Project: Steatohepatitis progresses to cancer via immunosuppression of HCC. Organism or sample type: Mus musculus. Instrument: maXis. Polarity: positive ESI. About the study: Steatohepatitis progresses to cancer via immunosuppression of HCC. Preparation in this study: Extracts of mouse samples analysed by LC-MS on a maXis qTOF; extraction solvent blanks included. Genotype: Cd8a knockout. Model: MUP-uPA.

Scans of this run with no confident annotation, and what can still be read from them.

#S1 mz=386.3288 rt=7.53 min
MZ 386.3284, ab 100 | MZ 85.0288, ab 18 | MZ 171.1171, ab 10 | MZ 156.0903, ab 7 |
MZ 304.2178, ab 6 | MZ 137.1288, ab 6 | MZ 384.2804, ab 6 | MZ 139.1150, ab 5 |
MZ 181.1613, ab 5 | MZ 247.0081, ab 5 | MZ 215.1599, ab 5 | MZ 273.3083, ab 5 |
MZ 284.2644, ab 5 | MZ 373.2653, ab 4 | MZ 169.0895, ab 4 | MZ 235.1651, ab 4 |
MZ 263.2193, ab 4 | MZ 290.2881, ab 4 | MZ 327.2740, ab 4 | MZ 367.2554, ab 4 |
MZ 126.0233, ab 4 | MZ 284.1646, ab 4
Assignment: Ion formula C22H44NO4+; adduct and structure open. This scan alone may not settle the call.

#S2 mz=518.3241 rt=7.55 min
MZ 518.3243, ab 100, ion precursor | MZ 459.2501, ab 50, ion C21H41NaO7P+ loss of C3H9N | MZ 104.1085, ab 39, ion C5H14NO+ | MZ 460.2533, ab 16 |
MZ 515.3101, ab 10 | MZ 313.2781, ab 7 | MZ 146.9849, ab 6, ion C4H4O4P+ | MZ 184.0743, ab 4 |
MZ 516.3696, ab 4 | MZ 515.8187, ab 4 | MZ 291.1768, ab 3, ion C14H28O4P+ | MZ 384.2653, ab 3 |
MZ 323.2772, ab 3 | MZ 298.1342, ab 3 | MZ 480.2854, ab 3 | MZ 310.2109, ab 3 |
MZ 515.3791, ab 3 | MZ 385.2961, ab 2 | MZ 462.2790, ab 2 | MZ 145.1016, ab 2 |
MZ 313.1364, ab 2 | MZ 139.1084, ab 2, ion C7H16NaO+
Assignment: Tentatively the lipid LPC 16:0 (C24H50NO7P, [M+Na]+). (p = 0.63)

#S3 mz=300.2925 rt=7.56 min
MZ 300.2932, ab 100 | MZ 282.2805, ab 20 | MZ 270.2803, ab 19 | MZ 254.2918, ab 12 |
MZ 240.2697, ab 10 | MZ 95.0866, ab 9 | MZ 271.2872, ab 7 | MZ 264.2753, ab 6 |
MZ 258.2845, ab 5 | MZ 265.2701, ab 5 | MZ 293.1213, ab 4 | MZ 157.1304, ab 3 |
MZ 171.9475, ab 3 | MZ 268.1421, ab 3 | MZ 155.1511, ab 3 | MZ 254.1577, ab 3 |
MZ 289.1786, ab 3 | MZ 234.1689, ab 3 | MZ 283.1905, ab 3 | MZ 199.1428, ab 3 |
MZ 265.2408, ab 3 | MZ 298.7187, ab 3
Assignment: Ion formula C18H38NO2+; adduct and structure open.

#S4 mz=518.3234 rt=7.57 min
MZ 518.3208, ab 100, ion precursor | MZ 459.2511, ab 46, ion C21H41NaO7P+ loss of C3H9N | MZ 104.1080, ab 13, ion C5H14NO+ | MZ 460.2442, ab 10, ion C20H40NNaO7P+ loss of C4H10 |
MZ 184.0770, ab 8, ion C12H10NO+ | MZ 277.2143, ab 7, ion C16H30NaO2+ | MZ 95.0849, ab 7 | MZ 515.3176, ab 6 |
MZ 86.0994, ab 6 | MZ 173.1196, ab 5, ion C9H17O3+ | MZ 515.2533, ab 5 | MZ 139.1159, ab 5 |
MZ 146.9841, ab 5 | MZ 132.1021, ab 5, ion C6H14NO2+ | MZ 462.2808, ab 5 | MZ 179.1751, ab 5 |
MZ 340.1952, ab 5 | MZ 135.0804, ab 4 | MZ 297.1942, ab 4 | MZ 386.8866, ab 4 |
MZ 516.2846, ab 4 | MZ 155.0884, ab 4, ion C12H11+
Assignment: Probably LPC 16:0, C24H50NO7P, as [M+Na]+. (p = 0.89)

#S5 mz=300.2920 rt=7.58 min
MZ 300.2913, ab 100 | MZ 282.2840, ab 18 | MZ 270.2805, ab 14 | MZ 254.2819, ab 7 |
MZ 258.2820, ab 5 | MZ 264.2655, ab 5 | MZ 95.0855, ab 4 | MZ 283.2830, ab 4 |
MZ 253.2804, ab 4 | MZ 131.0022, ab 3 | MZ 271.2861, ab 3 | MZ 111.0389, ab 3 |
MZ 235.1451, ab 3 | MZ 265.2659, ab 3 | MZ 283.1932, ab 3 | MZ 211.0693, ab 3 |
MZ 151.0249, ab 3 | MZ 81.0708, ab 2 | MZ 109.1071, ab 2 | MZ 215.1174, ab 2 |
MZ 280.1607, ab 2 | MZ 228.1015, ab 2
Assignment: Ion formula probably C18H38NO2+.

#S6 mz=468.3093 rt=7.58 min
MZ 468.3093, ab 100, ion precursor | MZ 313.2755, ab 47, ion C19H37O3+ | MZ 450.2974, ab 21, ion C22H45NO6P+ loss of H2O | MZ 466.3448, ab 8 |
MZ 76.0746, ab 6, ion C3H10NO+ | MZ 327.2964, ab 6 | MZ 119.0877, ab 5, ion C9H11+ | MZ 406.7664, ab 4 |
MZ 448.2855, ab 4 | MZ 465.2777, ab 4 | MZ 314.2791, ab 3 | MZ 230.0843, ab 3 |
MZ 195.1825, ab 3 | MZ 313.1991, ab 3 | MZ 355.2047, ab 3, ion C19H32O4P+ | MZ 325.2681, ab 3 |
MZ 189.1259, ab 3 | MZ 339.1577, ab 3, ion C14H28O7P+ | MZ 464.1092, ab 3 | MZ 353.2762, ab 3 |
MZ 417.3206, ab 3 | MZ 386.2309, ab 2, ion C16H37NO7P+ loss of C6H10
Assignment: Ion formula C22H47NO7P+; adduct and structure open. Class: Glycerophospholipids. This scan alone may not settle the call. (p = 0.91)

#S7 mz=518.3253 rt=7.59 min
MZ 518.3246, ab 100, ion precursor | MZ 184.0739, ab 38 | MZ 459.2480, ab 32, ion C21H41NaO7P+ loss of C3H9N | MZ 104.1072, ab 23, ion C5H14NO+ |
MZ 516.3370, ab 14 | MZ 86.0963, ab 13, ion C5H12N+ | MZ 313.2839, ab 12 | MZ 159.1191, ab 10, ion C12H15+ |
MZ 501.3798, ab 10 | MZ 146.9870, ab 9 | MZ 516.3773, ab 9 | MZ 503.3304, ab 8 |
MZ 499.3782, ab 8 | MZ 123.1166, ab 7 | MZ 515.3196, ab 7 | MZ 500.3423, ab 7 |
MZ 227.1903, ab 6 | MZ 221.1479, ab 6 | MZ 379.2432, ab 6, ion C22H36O3P+ | MZ 125.0994, ab 6 |
MZ 279.1564, ab 6 | MZ 291.1136, ab 6
Assignment: Ion formula probably C24H50NNaO7P+. (p = 0.58)

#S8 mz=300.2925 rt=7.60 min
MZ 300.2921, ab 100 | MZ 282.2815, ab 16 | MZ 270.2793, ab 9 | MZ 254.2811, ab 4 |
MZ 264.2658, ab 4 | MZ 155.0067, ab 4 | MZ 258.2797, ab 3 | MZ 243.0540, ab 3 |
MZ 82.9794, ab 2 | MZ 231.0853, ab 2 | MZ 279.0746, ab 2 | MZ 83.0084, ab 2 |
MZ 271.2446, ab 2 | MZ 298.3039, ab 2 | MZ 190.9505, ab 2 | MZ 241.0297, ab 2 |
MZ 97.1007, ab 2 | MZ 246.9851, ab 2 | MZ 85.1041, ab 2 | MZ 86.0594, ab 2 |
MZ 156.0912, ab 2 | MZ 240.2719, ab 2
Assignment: Ion formula probably C18H38NO2+.

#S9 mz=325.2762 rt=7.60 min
MZ 279.2341, ab 100, ion C18H31O2+ loss of C2H6O | MZ 81.0694, ab 17, ion C6H9+ | MZ 153.1318, ab 15 | MZ 107.0882, ab 13 |
MZ 99.0800, ab 13, ion C6H11O+ | MZ 280.2335, ab 12 | MZ 121.1056, ab 11 | MZ 97.0643, ab 10, ion C6H9O+ |
MZ 217.1435, ab 10 | MZ 127.1125, ab 10, ion C8H15O+ | MZ 147.1174, ab 10, ion C11H15+ | MZ 149.1374, ab 10 |
MZ 135.0849, ab 9 | MZ 133.1034, ab 9, ion C10H13+ | MZ 209.1562, ab 9, ion C13H21O2+ | MZ 139.0828, ab 8 |
MZ 135.1208, ab 7 | MZ 123.1149, ab 7 | MZ 177.1284, ab 7, ion C12H17O+ | MZ 85.0625, ab 7 |
MZ 237.2207, ab 7, ion C16H29O+ loss of C4H8O2 | MZ 307.1949, ab 7
Assignment: Ion formula probably C20H37O3+. (p = 0.57)

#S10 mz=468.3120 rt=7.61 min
MZ 468.3106, ab 100, ion precursor | MZ 313.2768, ab 62, ion C19H37O3+ | MZ 466.2913, ab 11 | MZ 450.3034, ab 11, ion C22H45NO6P+ loss of H2O |
MZ 95.0865, ab 10, ion C7H11+ | MZ 224.1618, ab 7 | MZ 76.0767, ab 6, ion C3H10NO+ | MZ 313.6800, ab 6 |
MZ 217.1667, ab 6 | MZ 121.1016, ab 6, ion C9H13+ | MZ 327.2957, ab 6 | MZ 116.0783, ab 5 |
MZ 321.2472, ab 5, ion C20H33O3+ | MZ 347.2392, ab 5, ion C18H36O4P+ | MZ 435.9217, ab 5 | MZ 449.2261, ab 5 |
MZ 317.2166, ab 5, ion C20H29O3+ | MZ 221.1572, ab 5, ion C14H21O2+ | MZ 251.1331, ab 5 | MZ 85.0286, ab 4, ion C4H5O2+ |
MZ 215.0988, ab 4 | MZ 322.0672, ab 4
Assignment: Ion formula probably C22H47NO7P+. This scan alone may not settle the call. (p = 0.82)

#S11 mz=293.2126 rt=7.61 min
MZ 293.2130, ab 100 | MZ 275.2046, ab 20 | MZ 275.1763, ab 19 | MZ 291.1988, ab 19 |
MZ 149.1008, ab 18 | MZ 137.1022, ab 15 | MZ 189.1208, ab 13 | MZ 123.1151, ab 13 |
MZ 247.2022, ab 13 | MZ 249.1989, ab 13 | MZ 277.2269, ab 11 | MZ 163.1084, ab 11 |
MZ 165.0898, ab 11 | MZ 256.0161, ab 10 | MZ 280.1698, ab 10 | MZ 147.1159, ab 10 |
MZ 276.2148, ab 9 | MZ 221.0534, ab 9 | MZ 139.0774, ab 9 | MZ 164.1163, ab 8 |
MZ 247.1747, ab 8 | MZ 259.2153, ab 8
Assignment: Ion formula probably C18H29O3+. May be an in-source fragment. Much of the strong signal is not assigned to this ion.

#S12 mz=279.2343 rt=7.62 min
MZ 279.2330, ab 100, ion precursor | MZ 95.0861, ab 26, ion C7H11+ | MZ 109.1026, ab 12, ion C8H13+ | MZ 81.0702, ab 11, ion C6H9+ |
MZ 123.1186, ab 11, ion C9H15+ | MZ 137.1340, ab 10, ion C10H17+ | MZ 209.1510, ab 9 | MZ 261.2253, ab 6, ion C18H29O+ loss of H2O |
MZ 223.1743, ab 6 | MZ 177.1300, ab 5, ion C12H17O+ | MZ 173.1317, ab 5 | MZ 263.2395, ab 5 |
MZ 79.0523, ab 5 | MZ 131.0874, ab 4, ion C10H11+ | MZ 135.1192, ab 4, ion C10H15+ | MZ 277.2187, ab 4 |
MZ 151.1484, ab 4, ion C11H19+ | MZ 153.0919, ab 4, ion C9H13O2+ | MZ 165.1680, ab 4 | MZ 201.1674, ab 3, ion C15H21+ loss of C3H10O2 |
MZ 181.1282, ab 3 | MZ 150.1375, ab 3
Assignment: Ion formula probably C18H31O2+. This scan alone may not settle the call. (p = 0.76)

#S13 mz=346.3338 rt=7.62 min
MZ 346.3346, ab 100, ion precursor | MZ 344.3194, ab 45 | MZ 300.2923, ab 18, ion C18H38NO2+ loss of C2H6O | MZ 310.3135, ab 17, ion C20H40NO+ loss of 2 H2O |
MZ 282.2825, ab 13, ion C18H36NO+ loss of C2H8O2 | MZ 328.3260, ab 11, ion C20H42NO2+ loss of H2O | MZ 121.1046, ab 5 | MZ 301.3116, ab 4, ion C19H41O2+ loss of CH3NO |
MZ 293.2878, ab 4, ion C20H37O+ loss of 2 H2O + NH3 | MZ 283.2864, ab 4 | MZ 214.0888, ab 3 | MZ 175.9455, ab 3 |
MZ 271.2802, ab 3 | MZ 99.0811, ab 3, ion C6H11O+ | MZ 264.2776, ab 3 | MZ 270.2813, ab 3, ion C17H36NO+ loss of C3H8O2 |
MZ 322.6678, ab 3 | MZ 281.3074, ab 3 | MZ 329.2731, ab 3 | MZ 239.2597, ab 3 |
MZ 88.0750, ab 2, ion C4H10NO+ | MZ 274.1396, ab 2
Assignment: Likely formula C20H43NO3 ([M+H]+, ion C20H44NO3+). (p = 0.92)

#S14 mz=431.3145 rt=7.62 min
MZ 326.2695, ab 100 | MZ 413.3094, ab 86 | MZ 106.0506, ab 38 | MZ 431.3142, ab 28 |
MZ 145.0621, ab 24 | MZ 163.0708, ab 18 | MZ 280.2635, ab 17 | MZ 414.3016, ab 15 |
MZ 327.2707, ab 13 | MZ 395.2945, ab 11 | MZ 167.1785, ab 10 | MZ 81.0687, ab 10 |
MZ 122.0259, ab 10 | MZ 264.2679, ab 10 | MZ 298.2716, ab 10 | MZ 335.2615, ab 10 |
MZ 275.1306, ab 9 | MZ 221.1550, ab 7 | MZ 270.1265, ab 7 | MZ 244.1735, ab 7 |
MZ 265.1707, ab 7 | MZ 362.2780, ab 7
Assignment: Ion formula probably C27H43O4+. This scan alone may not settle the call. Much of the strong signal is not assigned to this ion.

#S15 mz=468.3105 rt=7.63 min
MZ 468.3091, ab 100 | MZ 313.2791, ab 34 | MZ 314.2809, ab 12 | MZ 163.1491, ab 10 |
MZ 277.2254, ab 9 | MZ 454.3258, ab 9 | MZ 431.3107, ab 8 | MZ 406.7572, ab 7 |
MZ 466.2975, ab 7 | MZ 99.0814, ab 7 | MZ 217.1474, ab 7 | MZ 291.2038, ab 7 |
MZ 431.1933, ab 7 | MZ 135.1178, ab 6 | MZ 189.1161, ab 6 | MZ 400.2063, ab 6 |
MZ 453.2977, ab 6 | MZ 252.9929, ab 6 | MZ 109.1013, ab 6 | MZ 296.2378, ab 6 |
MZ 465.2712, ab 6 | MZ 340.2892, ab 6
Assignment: Ion formula probably C22H47NO7P+. This scan alone may not settle the call.
